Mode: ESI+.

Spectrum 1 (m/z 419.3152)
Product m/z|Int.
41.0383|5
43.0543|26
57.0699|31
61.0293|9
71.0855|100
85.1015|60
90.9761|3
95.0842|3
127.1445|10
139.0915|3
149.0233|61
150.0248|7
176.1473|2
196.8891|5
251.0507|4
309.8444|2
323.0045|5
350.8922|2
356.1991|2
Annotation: [M+H]+ of C26H42O4; a weak lead is Diisononyl phthalate, CC(C)CCCCCCOC(=O)c1ccccc1C(=O)OCCCCCCC(C)C or something close to it. Likely class: Benzene and substituted derivatives. (p = 0.68).
Candidates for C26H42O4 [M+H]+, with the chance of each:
  Diisononyl phthalate, CC(C)CCCCCCOC(=O)c1ccccc1C(=O)OCCCCCCC(C)C, p=68%
  Bis(3,5,5-trimethylhexyl) phthalate, CC(CCOC(=O)c1ccccc1C(=O)OCCC(C)CC(C)(C)C)CC(C)(C)C, p=8%
  other, p=24%

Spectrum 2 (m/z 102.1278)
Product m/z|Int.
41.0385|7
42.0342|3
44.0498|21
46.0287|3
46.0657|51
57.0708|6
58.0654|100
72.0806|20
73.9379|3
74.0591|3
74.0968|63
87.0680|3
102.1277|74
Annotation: Neutral losses: C2H4 to 74.0968, C4H8 to 46.0657. Likely Triethylamine, CCN(CC)CC (C6H15N, [M+H]+). Likely class: Organonitrogen compounds. (p = 0.80).
Candidates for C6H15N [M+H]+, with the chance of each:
  Triethylamine, CCN(CC)CC, p=80%
  other, p=20%

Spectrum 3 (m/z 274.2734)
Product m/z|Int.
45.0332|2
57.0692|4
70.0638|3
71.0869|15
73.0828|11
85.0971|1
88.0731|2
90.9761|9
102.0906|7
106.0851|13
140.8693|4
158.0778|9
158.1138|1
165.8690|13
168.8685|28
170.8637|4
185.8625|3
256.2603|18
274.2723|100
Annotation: Composition C16H36NO2+; not identified further.

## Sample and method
Organism or sample type: Homo sapiens
MS platform: 6545 Q-TOF LC/MS
Dataset: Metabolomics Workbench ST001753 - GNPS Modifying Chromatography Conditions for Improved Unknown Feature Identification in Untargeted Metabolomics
